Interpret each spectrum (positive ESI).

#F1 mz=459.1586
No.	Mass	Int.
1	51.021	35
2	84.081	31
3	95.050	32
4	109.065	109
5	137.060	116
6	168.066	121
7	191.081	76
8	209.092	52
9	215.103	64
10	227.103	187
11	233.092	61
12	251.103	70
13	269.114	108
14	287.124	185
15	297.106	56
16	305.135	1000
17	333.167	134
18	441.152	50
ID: Best ion formula, uncertain: C17H28N2NaO11+. Another ion of the same compound would help confirm this. Eluted at 2.6 min.
Peak formulas, by exact mass: 109.065 C7H9O+; 137.060 C8H9O2+; 168.066 C8H10NO3+; 209.092 C10H13N2O3+; 215.103 C9H15N2O4+; 227.103 C10H15N2O4+; 233.092 C12H13N2O3+; 269.114 C12H17N2O5+ (loss of C5H11NaO6); 287.124 C12H19N2O6+ (loss of C5H9NaO5); 305.135 C12H21N2O7+ (loss of C5H7NaO4); 333.167 C14H25N2O7+ (loss of C3H3NaO4)

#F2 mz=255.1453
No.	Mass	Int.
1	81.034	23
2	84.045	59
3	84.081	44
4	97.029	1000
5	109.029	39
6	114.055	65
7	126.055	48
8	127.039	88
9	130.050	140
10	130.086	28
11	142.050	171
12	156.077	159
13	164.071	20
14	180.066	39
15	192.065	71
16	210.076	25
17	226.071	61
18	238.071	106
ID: Ion C11H19N4O3+, likely [M+H]+ of C11H18N4O3; structure open. Class: Carboxylic acids and derivatives. Eluted at 2.6 min.
Peak formulas, by exact mass: 84.045 C4H6NO+ (loss of C7H13N3O2); 84.081 C5H10N+ (loss of C6H9N3O3); 97.029 C5H5O2+ (loss of C6H14N4O); 114.055 C5H8NO2+ (loss of C6H11N3O); 126.055 C6H8NO2+ (loss of C5H11N3O); 127.039 C6H7O3+ (loss of C5H12N4); 130.050 C5H8NO3+ (loss of C6H11N3); 142.050 C6H8NO3+ (loss of C5H11N3); 156.077 C6H10N3O2+ (loss of C5H9NO)

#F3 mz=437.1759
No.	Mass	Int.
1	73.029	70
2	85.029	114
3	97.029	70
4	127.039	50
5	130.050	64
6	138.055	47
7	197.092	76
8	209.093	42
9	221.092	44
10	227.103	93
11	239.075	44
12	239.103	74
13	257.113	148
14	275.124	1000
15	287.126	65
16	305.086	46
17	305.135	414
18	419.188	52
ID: Ion C17H29N2O11+, likely [M+H]+ of C17H28N2O11; structure open. Eluted at 2.6 min.
Peak formulas, by exact mass: 73.029 C3H5O2+; 85.029 C4H5O2+; 97.029 C5H5O2+; 127.039 C6H7O3+; 130.050 C5H8NO3+; 138.055 C7H8NO2+; 197.092 C9H13N2O3+; 209.093 C10H13N2O3+; 221.092 C11H13N2O3+; 227.103 C10H15N2O4+; 239.103 C11H15N2O4+ (loss of C6H14O7); 275.124 C11H19N2O6+ (loss of C6H10O5); 305.135 C12H21N2O7+ (loss of C5H8O4)

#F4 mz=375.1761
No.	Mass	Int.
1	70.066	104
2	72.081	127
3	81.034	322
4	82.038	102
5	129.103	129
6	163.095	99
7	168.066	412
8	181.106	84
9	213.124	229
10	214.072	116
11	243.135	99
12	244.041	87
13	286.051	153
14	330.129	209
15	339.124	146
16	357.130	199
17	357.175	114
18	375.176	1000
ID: Neutral losses: C5H8O4 to 243.135, C6H10O5 to 213.124. Low-mass fragments fit 129.103 C6H13N2O+, 81.034 C5H5O+, 72.081 C4H10N+, 70.066 C4H8N+. Often a marker: 70.066 (proline immonium); isomers are possible. Formula candidates: C16H27N2O8+ (score 0.20, explains 53%). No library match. Eluted at 2.6 min.

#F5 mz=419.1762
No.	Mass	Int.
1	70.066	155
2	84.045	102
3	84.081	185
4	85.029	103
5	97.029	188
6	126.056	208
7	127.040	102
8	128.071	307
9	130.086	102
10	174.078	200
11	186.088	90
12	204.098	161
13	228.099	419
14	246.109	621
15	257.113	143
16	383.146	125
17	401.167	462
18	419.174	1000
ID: Low-mass fragments fit 130.086 C6H12NO2+, 128.071 C6H10NO2+, 127.040 C6H7O3+, 126.056 C6H8NO2+, 97.029 C5H5O2+, 85.029 C4H5O2+, 84.081 C5H10N+, 84.045 C4H6NO+, 70.066 C4H8N+. Often a marker: 84.081 (lysine or pipecolate immonium), 84.045 (glutamate or glutamine fragment), 70.066 (proline immonium); isomers are possible. No formula scored well. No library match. Eluted at 2.6 min.

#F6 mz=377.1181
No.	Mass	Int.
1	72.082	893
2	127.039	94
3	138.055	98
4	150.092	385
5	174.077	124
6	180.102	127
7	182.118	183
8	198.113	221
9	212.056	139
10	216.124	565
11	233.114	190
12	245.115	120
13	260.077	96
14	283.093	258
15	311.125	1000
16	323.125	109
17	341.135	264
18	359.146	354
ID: Low-mass fragments fit 150.092 C9H12NO+, 127.039 C6H7O3+, 72.082 C4H10N+. Formula candidates: C14H21N2O10+ (score 0.35, explains 82%). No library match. Eluted at 2.6 min.

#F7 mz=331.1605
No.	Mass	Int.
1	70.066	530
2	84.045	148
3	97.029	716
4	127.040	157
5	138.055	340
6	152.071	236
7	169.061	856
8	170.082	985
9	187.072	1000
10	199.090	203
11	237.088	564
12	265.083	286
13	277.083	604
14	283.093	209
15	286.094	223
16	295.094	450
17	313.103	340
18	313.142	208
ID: Low-mass fragments fit 170.082 C8H12NO3+, 169.061 C7H9N2O3+, 138.055 C7H8NO2+, 127.040 C6H7O3+, 97.029 C5H5O2+, 84.045 C4H6NO+, 70.066 C4H8N+. Often a marker: 70.066 (proline immonium); isomers are possible. No formula scored well. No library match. Eluted at 2.6 min.

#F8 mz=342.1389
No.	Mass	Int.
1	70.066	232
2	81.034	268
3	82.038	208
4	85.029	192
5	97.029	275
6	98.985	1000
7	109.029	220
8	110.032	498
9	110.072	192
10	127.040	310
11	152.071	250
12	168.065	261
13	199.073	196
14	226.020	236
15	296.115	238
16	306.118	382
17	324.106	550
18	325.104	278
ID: Neutral losses: 2 H2O to 306.118. Low-mass fragments fit 152.071 C8H10NO2+, 127.040 C6H7O3+, 110.072 C5H8N3+, 109.029 C6H5O2+, 97.029 C5H5O2+, 85.029 C4H5O2+, 81.034 C5H5O+, 70.066 C4H8N+. Often a marker: 110.072 (histidine immonium), 70.066 (proline immonium); isomers are possible. No formula scored well. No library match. Eluted at 2.6 min.

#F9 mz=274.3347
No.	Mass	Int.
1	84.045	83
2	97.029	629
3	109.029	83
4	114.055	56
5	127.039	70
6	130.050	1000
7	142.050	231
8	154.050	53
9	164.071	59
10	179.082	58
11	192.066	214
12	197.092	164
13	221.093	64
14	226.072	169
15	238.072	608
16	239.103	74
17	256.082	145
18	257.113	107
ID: No formula scored well. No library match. Eluted at 2.6 min.

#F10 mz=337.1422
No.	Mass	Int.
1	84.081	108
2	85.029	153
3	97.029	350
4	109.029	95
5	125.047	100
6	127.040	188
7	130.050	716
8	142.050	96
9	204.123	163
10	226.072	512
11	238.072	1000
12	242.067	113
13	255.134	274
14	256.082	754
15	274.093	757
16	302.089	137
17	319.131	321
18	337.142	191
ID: Low-mass fragments fit 142.050 C6H8NO3+, 130.050 C5H8NO3+, 127.040 C6H7O3+, 109.029 C6H5O2+, 97.029 C5H5O2+, 85.029 C4H5O2+, 84.081 C5H10N+. No formula scored well. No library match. Eluted at 2.6 min.

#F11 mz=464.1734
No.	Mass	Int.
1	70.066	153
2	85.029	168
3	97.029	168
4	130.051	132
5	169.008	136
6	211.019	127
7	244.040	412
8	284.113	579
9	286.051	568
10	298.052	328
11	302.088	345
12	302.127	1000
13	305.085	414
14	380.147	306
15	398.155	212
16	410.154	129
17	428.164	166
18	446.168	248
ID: Low-mass fragments fit 130.051 C5H8NO3+, 97.029 C5H5O2+, 85.029 C4H5O2+, 70.066 C4H8N+. Often a marker: 70.066 (proline immonium); isomers are possible. No formula scored well. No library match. Eluted at 2.6 min.

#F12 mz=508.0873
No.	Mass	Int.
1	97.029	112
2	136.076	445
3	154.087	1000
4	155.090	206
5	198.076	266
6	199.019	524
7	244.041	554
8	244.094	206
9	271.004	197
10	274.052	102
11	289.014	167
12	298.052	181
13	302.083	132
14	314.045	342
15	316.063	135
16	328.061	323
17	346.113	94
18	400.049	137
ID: Low-mass fragments fit 154.087 C8H12NO2+, 136.076 C8H10NO+, 97.029 C5H5O2+. Often a marker: 136.076 (tyrosine immonium); isomers are possible. No formula scored well. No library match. Eluted at 2.6 min.

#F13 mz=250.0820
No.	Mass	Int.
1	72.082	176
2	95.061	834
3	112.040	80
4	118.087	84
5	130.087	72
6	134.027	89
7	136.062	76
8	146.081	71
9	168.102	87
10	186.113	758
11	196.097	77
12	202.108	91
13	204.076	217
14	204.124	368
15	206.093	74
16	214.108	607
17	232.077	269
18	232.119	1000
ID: Low-mass fragments fit 146.081 C6H12NO3+, 130.087 C6H12NO2+, 118.087 C5H12NO2+, 112.040 C5H6NO2+, 95.061 C5H7N2+, 72.082 C4H10N+. No formula scored well. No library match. Eluted at 2.6 min.

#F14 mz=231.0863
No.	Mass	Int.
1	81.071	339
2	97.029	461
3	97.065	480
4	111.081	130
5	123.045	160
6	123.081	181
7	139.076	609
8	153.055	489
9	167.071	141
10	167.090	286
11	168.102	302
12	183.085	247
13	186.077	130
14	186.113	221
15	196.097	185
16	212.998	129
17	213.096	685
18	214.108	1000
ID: Best ion formula, uncertain: C10H15O6+. Eluted at 2.6 min.
Peak formulas, by exact mass: 81.071 C6H9+ (loss of C4H6O6); 97.029 C5H5O2+ (loss of C5H10O4); 97.065 C6H9O+ (loss of C4H6O5); 111.081 C7H11O+ (loss of C3H4O5); 123.045 C7H7O2+ (loss of C3H8O4); 123.081 C8H11O+ (loss of C2H4O5); 139.076 C8H11O2+ (loss of C2H4O4); 153.055 C8H9O3+ (loss of C2H6O3); 167.071 C9H11O3+ (loss of CH2O2 + H2O)

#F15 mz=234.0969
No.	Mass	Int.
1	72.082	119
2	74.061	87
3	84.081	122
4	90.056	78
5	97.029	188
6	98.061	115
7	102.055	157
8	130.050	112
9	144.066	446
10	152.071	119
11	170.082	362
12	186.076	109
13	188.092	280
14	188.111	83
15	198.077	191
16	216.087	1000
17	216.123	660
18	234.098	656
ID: Tentatively CC(NC(C=O)C(O)C(O)C(O)CO)C(=O)O or a related isomer (C9H17NO7, [M+H-H2O]+). Eluted at 2.6 min.
Candidates for C9H17NO7 [M+H-H2O]+, with the chance of each: CC(NC(C=O)C(O)C(O)C(O)CO)C(=O)O (36%); none of these (64%)
Peak formulas, by exact mass: 72.082 C4H10N+ (loss of C5H6O6); 74.061 C3H8NO+ (loss of C6H8O5); 84.081 C5H10N+ (loss of C4H6O6); 90.056 C3H8NO2+ (loss of C6H8O4); 97.029 C5H5O2+ (loss of C4H11NO4); 98.061 C5H8NO+ (loss of C4H8O5); 102.055 C4H8NO2+ (loss of C5H8O4); 130.050 C5H8NO3+ (loss of C4H8O3); 144.066 C6H10NO3+ (loss of C3H6O3); 152.071 C8H10NO2+ (loss of CH6O4); 170.082 C8H12NO3+ (loss of CH2O2 + H2O); 186.076 C8H12NO4+ (loss of CH4O2); 188.092 C8H14NO4+ (loss of CH2O2); 198.077 C9H12NO4+ (loss of 2 H2O); 216.087 C9H14NO5+ (loss of H2O); 234.098 C9H16NO6+ (precursor)

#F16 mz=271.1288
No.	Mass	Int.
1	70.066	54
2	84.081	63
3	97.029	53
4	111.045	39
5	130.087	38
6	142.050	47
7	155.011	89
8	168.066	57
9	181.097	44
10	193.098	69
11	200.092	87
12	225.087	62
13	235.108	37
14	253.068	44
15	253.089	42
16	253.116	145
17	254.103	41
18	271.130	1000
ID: Best ion formula, uncertain: C12H19N2O5+. A better scan would help confirm this. Eluted at 2.6 min.
Peak formulas, by exact mass: 70.066 C4H8N+; 84.081 C5H10N+ (loss of C7H9NO5); 97.029 C5H5O2+ (loss of C7H14N2O3); 111.045 C6H7O2+ (loss of C6H12N2O3); 130.087 C6H12NO2+ (loss of C6H7NO3); 142.050 C6H8NO3+ (loss of C6H11NO2); 168.066 C8H10NO3+ (loss of C4H9NO2); 181.097 C9H13N2O2+ (loss of C3H6O3); 193.098 C10H13N2O2+ (loss of C2H6O3); 200.092 C9H14NO4+ (loss of C3H5NO); 225.087 C10H13N2O4+ (loss of C2H6O); 235.108 C12H15N2O3+ (loss of 2 H2O); 254.103 C12H16NO5+ (loss of NH3); 271.130 C12H19N2O5+ (precursor)

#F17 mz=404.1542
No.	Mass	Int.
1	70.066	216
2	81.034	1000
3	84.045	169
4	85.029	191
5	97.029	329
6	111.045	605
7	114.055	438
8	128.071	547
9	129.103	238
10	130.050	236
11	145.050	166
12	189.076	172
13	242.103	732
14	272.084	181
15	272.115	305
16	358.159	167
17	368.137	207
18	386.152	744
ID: Best ion formula, uncertain: C17H26NO10+. Eluted at 2.6 min.
Peak formulas, by exact mass: 70.066 C4H8N+; 81.034 C5H5O+; 84.045 C4H6NO+; 85.029 C4H5O2+; 97.029 C5H5O2+; 111.045 C6H7O2+; 114.055 C5H8NO2+; 128.071 C6H10NO2+; 130.050 C5H8NO3+; 145.050 C6H9O4+; 189.076 C8H13O5+; 242.103 C11H16NO5+ (loss of C6H10O5); 368.137 C17H22NO8+ (loss of 2 H2O)

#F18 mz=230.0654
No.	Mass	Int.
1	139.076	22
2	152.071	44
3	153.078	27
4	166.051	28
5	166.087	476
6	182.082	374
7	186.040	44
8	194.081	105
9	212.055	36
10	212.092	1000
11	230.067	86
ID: Best ion formula, uncertain: C9H12NO6+. A better scan would help confirm this. Eluted at 2.6 min.

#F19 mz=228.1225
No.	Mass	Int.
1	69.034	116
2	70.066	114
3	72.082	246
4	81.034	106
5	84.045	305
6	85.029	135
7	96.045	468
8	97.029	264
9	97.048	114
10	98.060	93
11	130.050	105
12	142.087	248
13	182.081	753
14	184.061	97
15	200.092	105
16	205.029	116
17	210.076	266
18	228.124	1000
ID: Ion formula C11H18NO4+; adduct and structure open. Eluted at 2.6 min.
Peak formulas, by exact mass: 69.034 C4H5O+ (loss of C7H13NO3); 70.066 C4H8N+ (loss of C7H10O4); 72.082 C4H10N+ (loss of C7H8O4); 81.034 C5H5O+ (loss of C6H13NO3); 84.045 C4H6NO+ (loss of C7H12O3); 85.029 C4H5O2+ (loss of C7H13NO2); 96.045 C5H6NO+ (loss of C6H12O3); 97.029 C5H5O2+ (loss of C6H13NO2); 98.060 C5H8NO+ (loss of C6H10O3); 130.050 C5H8NO3+ (loss of C6H10O); 142.087 C7H12NO2+ (loss of C4H6O2); 184.061 C8H10NO4+ (loss of C3H8); 200.092 C9H14NO4+ (loss of C2H4); 228.124 C11H18NO4+ (precursor)

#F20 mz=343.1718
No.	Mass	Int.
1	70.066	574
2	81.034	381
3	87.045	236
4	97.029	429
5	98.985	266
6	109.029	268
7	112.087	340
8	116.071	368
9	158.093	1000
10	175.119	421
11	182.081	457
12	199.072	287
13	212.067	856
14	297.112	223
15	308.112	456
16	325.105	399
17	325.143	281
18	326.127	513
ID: Low-mass fragments fit 158.093 C6H12N3O2+, 116.071 C5H10NO2+, 112.087 C5H10N3+, 109.029 C6H5O2+, 97.029 C5H5O2+, 87.045 C4H7O2+, 81.034 C5H5O+, 70.066 C4H8N+. Often a marker: 70.066 (proline immonium); isomers are possible. No formula scored well. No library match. Eluted at 2.6 min.

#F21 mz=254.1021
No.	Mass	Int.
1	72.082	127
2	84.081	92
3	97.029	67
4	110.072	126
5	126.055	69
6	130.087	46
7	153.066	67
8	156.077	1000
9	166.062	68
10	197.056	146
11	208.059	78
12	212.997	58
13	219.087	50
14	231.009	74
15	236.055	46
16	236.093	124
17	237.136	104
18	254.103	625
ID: Best ion formula, uncertain: C12H16NO5+. A better scan would help confirm this. Eluted at 2.6 min.

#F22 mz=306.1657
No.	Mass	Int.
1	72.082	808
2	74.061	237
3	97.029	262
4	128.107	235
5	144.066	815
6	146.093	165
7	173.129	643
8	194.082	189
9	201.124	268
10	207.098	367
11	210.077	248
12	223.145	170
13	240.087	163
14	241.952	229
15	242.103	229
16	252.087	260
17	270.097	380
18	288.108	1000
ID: Ion formula C12H24N3O6+; adduct and structure open. Another ion of the same compound would help confirm this. Eluted at 2.6 min.
Peak formulas, by exact mass: 72.082 C4H10N+; 74.061 C3H8NO+; 97.029 C5H5O2+; 128.107 C7H14NO+ (loss of C5H10N2O5); 144.066 C6H10NO3+ (loss of C6H14N2O3); 146.093 C5H12N3O2+ (loss of C7H12O4); 173.129 C8H17N2O2+ (loss of C4H7NO4); 194.082 C10H12NO3+ (loss of C2H12N2O3); 201.124 C9H17N2O3+ (loss of C3H7NO3); 207.098 C7H15N2O5+ (loss of C5H9NO); 210.077 C10H12NO4+ (loss of C2H12N2O2); 242.103 C11H16NO5+ (loss of CH8N2O)

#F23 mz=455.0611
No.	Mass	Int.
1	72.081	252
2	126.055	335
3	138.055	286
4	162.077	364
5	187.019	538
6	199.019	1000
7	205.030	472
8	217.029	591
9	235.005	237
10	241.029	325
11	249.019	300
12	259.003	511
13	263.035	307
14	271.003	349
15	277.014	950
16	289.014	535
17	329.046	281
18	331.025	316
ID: Low-mass fragments fit 126.055 C6H8NO2+, 72.081 C4H10N+. No formula scored well. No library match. Eluted at 2.6 min.

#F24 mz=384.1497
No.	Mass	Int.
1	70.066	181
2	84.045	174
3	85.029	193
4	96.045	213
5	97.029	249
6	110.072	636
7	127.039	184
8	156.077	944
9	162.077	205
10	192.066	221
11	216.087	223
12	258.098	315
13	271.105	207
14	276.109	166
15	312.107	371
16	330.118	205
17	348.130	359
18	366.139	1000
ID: Best ion formula, uncertain: C14H26NO11+. Another ion of the same compound would help confirm this. Eluted at 2.6 min.
Peak formulas, by exact mass: 70.066 C4H8N+; 84.045 C4H6NO+; 85.029 C4H5O2+; 96.045 C5H6NO+; 97.029 C5H5O2+; 127.039 C6H7O3+; 162.077 C6H12NO4+; 192.066 C10H10NO3+ (loss of C4H16O8); 216.087 C9H14NO5+ (loss of C5H12O6); 258.098 C11H16NO6+ (loss of C3H10O5); 271.105 C9H19O9+ (loss of C5H7NO2); 276.109 C11H18NO7+ (loss of C3H8O4); 348.130 C14H22NO9+ (loss of 2 H2O)

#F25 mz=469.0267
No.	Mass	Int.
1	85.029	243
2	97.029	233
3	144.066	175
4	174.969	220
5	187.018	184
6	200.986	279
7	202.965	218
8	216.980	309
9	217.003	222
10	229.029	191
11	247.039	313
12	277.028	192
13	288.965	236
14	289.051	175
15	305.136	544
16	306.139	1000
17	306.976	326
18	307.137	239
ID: Neutral losses: C6H10O5 to 306.976, C6H12O6 to 288.965. Low-mass fragments fit 144.066 C6H10NO3+, 97.029 C5H5O2+, 85.029 C4H5O2+. No formula scored well. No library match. Eluted at 2.6 min.

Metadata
Source given for the study: cereal vinegar sediment (food)
MS platform: Q Exactive HF-X
Preparation in this study: 100 mg sediment extracted with 80% methanol containing 2-chlorophenylalanine, bead grinding, ultrasonication, centrifugation, 0.22 um filtration. Vanquish UHPLC, HSS T3 column, Q Exactive HF-X, positive mode, DDA HCD.
This injection: extract: 80% methanol; method: positive mode, HSS T3, Q Exactive HF-X; material: cereal vinegar sediment
Data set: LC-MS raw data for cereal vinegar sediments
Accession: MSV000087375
